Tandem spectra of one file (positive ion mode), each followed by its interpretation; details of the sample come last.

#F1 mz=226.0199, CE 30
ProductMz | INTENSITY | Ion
70.0658 | 59 | C4H8N+
74.0066 | 223 | C2H4NS+
84.0449 | 68 | C4H6NO+
90.9675 | 56 | C2H3S2+
102.0286 | 87 | 
102.9851 | 172 | C3H3O2S+
116.0708 | 125 | C5H10NO2+
118.9621 | 649 | C3H3OS2+
119.0605 | 34 | 
120.0115 | 638 | C3H6NO2S+
121.0760 | 49 | 
123.0553 | 32 | 
134.0269 | 31 | 
136.0868 | 62 | 
136.9724 | 999 | C3H5O2S2+ (loss of C3H7NO2)
137.9761 | 32 | 
138.9681 | 26 | 
147.0550 | 118 | 
148.0336 | 84 | 
152.0704 | 36 | 
162.0040 | 61 | C5H8NOS2+ (loss of CH2O2 + H2O)
164.0817 | 426 | 
165.0657 | 68 | 
165.0848 | 42 | 
180.0146 | 119 | C5H10NO2S2+ (loss of CH2O2)
180.0653 | 77 | 
180.0764 | 382 | 
181.0797 | 34 | 
181.0970 | 30 | 
182.0922 | 180 | 
198.0759 | 60 | 
208.0093 | 38 | 
208.9933 | 71 | C6H9O4S2+ (loss of NH3)
209.0917 | 57 | 
210.0507 | 32 | 
226.0199 | 72 | C6H12NO4S2+ (precursor)
Call: Ion formula probably C6H12NO4S2+. Likely class: Carboxylic acids and derivatives. Estimated probability 0.86. The spectrum may be mixed. Observed at 8.8 min.

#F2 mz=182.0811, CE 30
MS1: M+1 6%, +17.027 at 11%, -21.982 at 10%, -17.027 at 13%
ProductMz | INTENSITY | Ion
58.9958 | 190 | 
70.0658 | 25 | 
72.0815 | 44 | 
74.0065 | 21 | 
84.0449 | 46 | C4H6NO+ (loss of C5H6O2)
85.0289 | 22 | 
85.0401 | 34 | 
89.0424 | 42 | 
89.0553 | 48 | 
90.9674 | 24 | 
98.0604 | 77 | C5H8NO+ (loss of C4H4O2)
102.9851 | 41 | 
110.9393 | 81 | 
118.9621 | 25 | 
119.0492 | 75 | C8H7O+ (loss of CH5NO2)
123.0441 | 102 | C7H7O2+ (loss of C2H5NO)
123.0805 | 28 | 
132.0655 | 24 | 
134.0711 | 109 | 
135.0747 | 23 | 
136.0755 | 999 | C8H10NO+ (loss of CH2O2)
137.0710 | 26 | 
137.0787 | 83 | 
138.0547 | 27 | 
139.0863 | 22 | 
145.0864 | 28 | 
147.0439 | 60 | C9H7O2+ (loss of H2O + NH3)
155.0812 | 30 | 
156.0653 | 44 | C7H10NO3+ (loss of C2H2)
163.0721 | 45 | 
164.0816 | 93 | 
165.0544 | 194 | C9H9O3+ (loss of NH3)
166.1225 | 25 | 
180.0401 | 51 | 
180.0764 | 202 | 
182.0810 | 94 | C9H12NO3+ (precursor)
Call: Ion C9H12NO3+, likely [M+H]+ of C9H11NO3; structure open. Estimated probability 0.89. Observed at 8.8 min.
Possible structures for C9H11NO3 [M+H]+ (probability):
- o-Tyrosine, NC(Cc1ccccc1O)C(=O)O 0.34
- Tyrosine, NC(Cc1ccc(O)cc1)C(=O)O 0.24
- 3-Hydroxyphenylalanine, NC(Cc1cccc(O)c1)C(=O)O 0.06
- other 0.36

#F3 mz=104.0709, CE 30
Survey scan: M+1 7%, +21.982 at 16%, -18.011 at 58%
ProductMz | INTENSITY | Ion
56.0503 | 877 | C3H6N+ (loss of CH4O2)
57.0344 | 38 | 
57.0537 | 63 | 
58.0287 | 22 | 
58.0660 | 249 | C3H8N+ (loss of CH2O2)
58.9958 | 145 | 
60.0452 | 200 | C2H6NO+ (loss of C2H4O)
61.0115 | 32 | 
62.9907 | 37 | 
74.0607 | 29 | 
74.0971 | 99 | 
77.0062 | 41 | 
84.0449 | 71 | 
85.0653 | 21 | 
86.0605 | 82 | C4H8NO+ (loss of H2O)
86.9904 | 28 | 
88.0398 | 22 | 
102.0286 | 21 | 
102.0456 | 35 | 
102.0553 | 140 | 
102.0827 | 88 | 
102.1280 | 999 | 
104.0708 | 41 | C4H10NO2+ (precursor)
Call: Composition C4H10NO2+; not identified further. Estimated probability 1.00. Observed at 8.8 min.

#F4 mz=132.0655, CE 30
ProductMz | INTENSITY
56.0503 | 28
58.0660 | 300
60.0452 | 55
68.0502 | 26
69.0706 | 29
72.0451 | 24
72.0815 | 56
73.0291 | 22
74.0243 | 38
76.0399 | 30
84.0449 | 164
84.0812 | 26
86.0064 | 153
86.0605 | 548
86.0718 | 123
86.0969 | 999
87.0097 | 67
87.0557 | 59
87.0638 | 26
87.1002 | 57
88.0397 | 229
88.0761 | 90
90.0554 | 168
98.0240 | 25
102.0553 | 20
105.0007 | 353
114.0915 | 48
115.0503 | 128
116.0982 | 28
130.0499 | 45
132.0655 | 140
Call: Ion C5H10NO3+, likely [M+H]+ of C5H9NO3; structure open. The spectrum may be mixed. Observed at 8.8 min.

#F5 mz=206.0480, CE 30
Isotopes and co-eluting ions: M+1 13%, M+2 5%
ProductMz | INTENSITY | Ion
74.0066 | 290 | C2H4NS+
76.0222 | 48 | C2H6NS+
84.0449 | 215 | C4H6NO+
85.0289 | 171 | C4H5O2+
86.9904 | 62 | C3H3OS+
88.0398 | 51 | C3H6NO2+
100.0761 | 39 | 
102.0011 | 88 | C3H4NOS+
102.0553 | 150 | C4H8NO2+
105.0007 | 87 | C3H5O2S+
114.0374 | 90 | C5H8NS+ (loss of C2H4O4)
116.0707 | 53 | C5H10NO2+ (loss of C2H2O2S)
117.0007 | 66 | C4H5O2S+ (loss of C3H7NO2)
120.0115 | 40 | 
122.0271 | 112 | C3H8NO2S+ (loss of C4H4O2)
128.0706 | 91 | C6H10NO2+ (loss of CH2O2S)
132.0113 | 59 | C4H6NO2S+ (loss of C3H6O2)
141.1021 | 151 | 
142.0320 | 999 | C6H8NOS+ (loss of CH2O2 + H2O)
142.0861 | 47 | C7H12NO2+ (loss of O2S)
143.0355 | 74 | 
144.0388 | 61 | 
144.0654 | 135 | C6H10NO3+ (loss of CH2OS)
146.0269 | 406 | C5H8NO2S+ (loss of C2H4O2)
147.0304 | 88 | 
160.0426 | 337 | C6H10NO2S+ (loss of CH2O2)
161.0459 | 64 | 
162.0040 | 56 | 
162.0759 | 265 | C6H12NO4+ (loss of CS)
168.0654 | 45 | 
170.0809 | 43 | 
186.0218 | 98 | 
187.1075 | 113 | 
188.0374 | 120 | C7H10NO3S+ (loss of H2O)
189.0214 | 166 | C7H9O4S+ (loss of NH3)
206.0479 | 466 | C7H12NO4S+ (precursor)
Call: Composition C7H12NO4S+; not identified further. Likely class: Carboxylic acids and derivatives. This scan alone may not settle the call. Estimated probability 0.95. Observed at 8.9 min.
Possible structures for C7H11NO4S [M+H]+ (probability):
- 4-[[(1R)-1-carboxy-2-sulfanylethyl]amino]but-2-enoic acid, O=C(O)C=CCNC(CS)C(=O)O 0.06
- 4-[(2R)-2-amino-2-carboxyethyl]sulfanylbut-2-enoic acid, NC(CSCC=CC(=O)O)C(=O)O 0.04
- other 0.90

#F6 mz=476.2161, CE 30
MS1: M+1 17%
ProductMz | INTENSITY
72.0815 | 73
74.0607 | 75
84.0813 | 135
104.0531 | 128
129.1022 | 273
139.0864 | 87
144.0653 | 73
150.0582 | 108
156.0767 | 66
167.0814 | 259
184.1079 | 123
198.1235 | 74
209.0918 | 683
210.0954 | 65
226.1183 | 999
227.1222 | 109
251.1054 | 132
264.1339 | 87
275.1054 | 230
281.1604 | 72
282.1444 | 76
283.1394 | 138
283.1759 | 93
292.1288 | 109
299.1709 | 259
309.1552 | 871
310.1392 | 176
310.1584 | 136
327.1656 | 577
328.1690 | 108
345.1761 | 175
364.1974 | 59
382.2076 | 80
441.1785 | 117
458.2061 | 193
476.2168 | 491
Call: Mass differences fit H2O to 458.2061, H2O + NH3 to 441.1785. Low-mass fragments fit 156.0767 C6H10N3O2+, 144.0653 C6H10NO3+, 84.0813 C5H10N+, 74.0607 C3H8NO+, 72.0815 C4H10N+. Observed at 8.8 min.

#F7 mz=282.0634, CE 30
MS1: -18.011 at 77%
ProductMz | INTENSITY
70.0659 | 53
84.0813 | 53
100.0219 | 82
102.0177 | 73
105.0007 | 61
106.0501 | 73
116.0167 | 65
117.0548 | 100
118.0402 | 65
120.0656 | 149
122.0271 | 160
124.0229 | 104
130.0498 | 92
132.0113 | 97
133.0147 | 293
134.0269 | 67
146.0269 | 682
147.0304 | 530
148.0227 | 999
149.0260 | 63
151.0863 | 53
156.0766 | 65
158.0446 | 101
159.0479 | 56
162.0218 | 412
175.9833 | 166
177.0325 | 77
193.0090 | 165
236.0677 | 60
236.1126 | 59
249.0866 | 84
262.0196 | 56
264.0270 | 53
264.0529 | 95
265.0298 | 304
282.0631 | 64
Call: Low-mass fragments fit 156.0766 C6H10N3O2+, 130.0498 C5H8NO3+, 120.0656 C4H10NO3+, 117.0548 C5H9O3+, 106.0501 C3H8NO3+, 84.0813 C5H10N+, 70.0659 C4H8N+. Observed at 8.8 min.

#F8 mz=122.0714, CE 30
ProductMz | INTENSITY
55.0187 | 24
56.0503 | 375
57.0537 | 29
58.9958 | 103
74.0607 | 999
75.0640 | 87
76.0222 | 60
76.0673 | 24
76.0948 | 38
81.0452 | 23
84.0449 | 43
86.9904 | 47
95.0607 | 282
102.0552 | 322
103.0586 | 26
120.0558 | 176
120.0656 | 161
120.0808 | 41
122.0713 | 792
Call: Ion formula probably C6H8N3+. The call may need more than this one scan. Observed at 8.8 min.

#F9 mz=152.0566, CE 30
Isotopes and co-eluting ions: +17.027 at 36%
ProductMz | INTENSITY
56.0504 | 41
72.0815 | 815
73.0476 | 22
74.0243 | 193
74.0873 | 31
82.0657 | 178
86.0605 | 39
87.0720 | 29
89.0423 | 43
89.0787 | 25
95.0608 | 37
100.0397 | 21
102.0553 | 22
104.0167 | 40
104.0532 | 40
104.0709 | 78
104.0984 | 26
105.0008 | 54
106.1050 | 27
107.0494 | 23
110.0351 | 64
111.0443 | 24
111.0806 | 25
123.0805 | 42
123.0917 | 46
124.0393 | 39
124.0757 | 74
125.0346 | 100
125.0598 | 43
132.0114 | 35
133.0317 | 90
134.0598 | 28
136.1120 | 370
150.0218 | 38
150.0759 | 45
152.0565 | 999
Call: Ion formula probably C5H6N5O+. Another ion of the same compound would help confirm this. Observed at 8.8 min.

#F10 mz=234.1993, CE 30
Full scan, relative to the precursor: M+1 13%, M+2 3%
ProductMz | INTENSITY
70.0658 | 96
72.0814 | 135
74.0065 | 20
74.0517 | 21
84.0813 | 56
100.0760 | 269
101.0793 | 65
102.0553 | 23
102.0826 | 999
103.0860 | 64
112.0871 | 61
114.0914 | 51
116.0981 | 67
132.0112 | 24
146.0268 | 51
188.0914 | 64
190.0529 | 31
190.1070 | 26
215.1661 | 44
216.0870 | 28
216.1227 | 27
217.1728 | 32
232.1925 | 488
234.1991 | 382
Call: Low-mass fragments fit 72.0814 C4H10N+. Observed at 8.8 min.

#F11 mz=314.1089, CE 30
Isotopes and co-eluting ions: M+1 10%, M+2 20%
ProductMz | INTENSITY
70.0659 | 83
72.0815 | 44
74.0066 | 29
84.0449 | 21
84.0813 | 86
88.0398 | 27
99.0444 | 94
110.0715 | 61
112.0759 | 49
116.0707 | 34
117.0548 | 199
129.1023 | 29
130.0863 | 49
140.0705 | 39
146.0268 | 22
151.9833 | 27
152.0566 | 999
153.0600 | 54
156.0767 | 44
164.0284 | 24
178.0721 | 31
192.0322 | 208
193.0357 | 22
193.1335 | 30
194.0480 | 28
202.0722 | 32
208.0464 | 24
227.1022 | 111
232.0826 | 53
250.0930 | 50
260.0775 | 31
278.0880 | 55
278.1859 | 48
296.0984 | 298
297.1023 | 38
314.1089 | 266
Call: Mass differences fit H2O to 296.0984, C6H10O5 to 152.0566. Low-mass fragments fit 117.0548 C5H9O3+, 99.0444 C5H7O2+, 84.0813 C5H10N+, 70.0659 C4H8N+. Observed at 8.8 min.

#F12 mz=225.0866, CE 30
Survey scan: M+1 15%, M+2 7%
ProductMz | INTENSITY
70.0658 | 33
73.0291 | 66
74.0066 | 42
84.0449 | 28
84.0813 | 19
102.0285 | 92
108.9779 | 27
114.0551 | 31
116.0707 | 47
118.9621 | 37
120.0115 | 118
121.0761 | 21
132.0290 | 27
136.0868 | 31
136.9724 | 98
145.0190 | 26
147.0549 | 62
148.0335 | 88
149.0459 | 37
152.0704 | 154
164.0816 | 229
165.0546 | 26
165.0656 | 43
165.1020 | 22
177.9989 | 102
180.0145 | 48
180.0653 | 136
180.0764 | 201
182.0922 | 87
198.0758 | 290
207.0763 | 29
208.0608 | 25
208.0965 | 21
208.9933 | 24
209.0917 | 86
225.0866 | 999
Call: Ion formula probably C10H13N2O4+. Another ion of the same compound would help confirm this. Observed at 8.8 min.

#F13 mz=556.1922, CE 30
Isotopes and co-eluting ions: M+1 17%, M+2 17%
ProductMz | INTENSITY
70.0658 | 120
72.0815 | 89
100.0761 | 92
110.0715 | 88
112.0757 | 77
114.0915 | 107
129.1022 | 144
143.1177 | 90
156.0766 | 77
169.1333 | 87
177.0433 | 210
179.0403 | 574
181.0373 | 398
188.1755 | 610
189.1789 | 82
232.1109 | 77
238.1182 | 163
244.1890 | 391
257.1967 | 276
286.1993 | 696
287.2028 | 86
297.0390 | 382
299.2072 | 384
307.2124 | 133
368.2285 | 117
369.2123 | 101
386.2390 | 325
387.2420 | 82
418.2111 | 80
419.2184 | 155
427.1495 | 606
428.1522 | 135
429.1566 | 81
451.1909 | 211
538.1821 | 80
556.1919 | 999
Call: Mass differences fit H2O to 538.1821, C5H7NO3 to 427.1495. Low-mass fragments fit 156.0766 C6H10N3O2+, 100.0761 C5H10NO+, 72.0815 C4H10N+, 70.0658 C4H8N+. Observed at 8.8 min.

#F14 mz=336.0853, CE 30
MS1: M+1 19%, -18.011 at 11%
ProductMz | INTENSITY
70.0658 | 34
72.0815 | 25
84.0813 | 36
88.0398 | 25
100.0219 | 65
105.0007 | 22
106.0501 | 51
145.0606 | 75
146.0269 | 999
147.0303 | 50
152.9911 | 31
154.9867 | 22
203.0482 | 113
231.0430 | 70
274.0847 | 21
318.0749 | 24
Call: Tentative formulas, best first: C11H18N3O7S+, score 0.50. Low-mass fragments fit 145.0606 C5H9N2O3+, 106.0501 C3H8NO3+. Observed at 8.8 min.

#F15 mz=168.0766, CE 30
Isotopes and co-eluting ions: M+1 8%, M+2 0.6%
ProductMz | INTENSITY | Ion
95.0608 | 656 | C5H7N2+ (loss of C2H3NO2)
96.0641 | 42 | 
124.0870 | 106 | C6H10N3+ (loss of CO2)
168.0766 | 999 | C7H10N3O2+ (precursor)
Call: [M+H]+ of C7H9N3O2, probably Spinacine, O=C(O)C1Cc2[nH]cnc2CN1. Likely class: Carboxylic acids and derivatives. Estimated probability 0.86. Observed at 8.8 min.
Possible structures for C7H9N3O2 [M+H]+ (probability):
- Spinacine, O=C(O)C1Cc2[nH]cnc2CN1 0.86
- other 0.14

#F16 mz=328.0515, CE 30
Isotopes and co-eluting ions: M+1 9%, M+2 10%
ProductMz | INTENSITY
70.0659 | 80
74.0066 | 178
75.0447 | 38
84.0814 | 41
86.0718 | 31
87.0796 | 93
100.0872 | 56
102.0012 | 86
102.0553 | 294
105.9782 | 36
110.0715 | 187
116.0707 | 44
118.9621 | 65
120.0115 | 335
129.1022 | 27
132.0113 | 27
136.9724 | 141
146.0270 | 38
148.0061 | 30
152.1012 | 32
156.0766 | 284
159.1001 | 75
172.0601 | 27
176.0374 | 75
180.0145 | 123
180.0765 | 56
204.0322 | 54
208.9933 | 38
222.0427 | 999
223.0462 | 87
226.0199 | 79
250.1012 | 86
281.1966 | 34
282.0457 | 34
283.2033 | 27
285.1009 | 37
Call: Low-mass fragments fit 102.0553 C4H8NO2+, 70.0659 C4H8N+. Observed at 8.8 min.

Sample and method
Source: Mus musculus gut microbiota
Instrument: Thermo Q Exactive Orbitrap
Treatment: 13C-cellulose
Material: culture medium of fecal microbiota
Time: 24 h
Method: HILIC positive mode
Dose: 4 g/L
Sample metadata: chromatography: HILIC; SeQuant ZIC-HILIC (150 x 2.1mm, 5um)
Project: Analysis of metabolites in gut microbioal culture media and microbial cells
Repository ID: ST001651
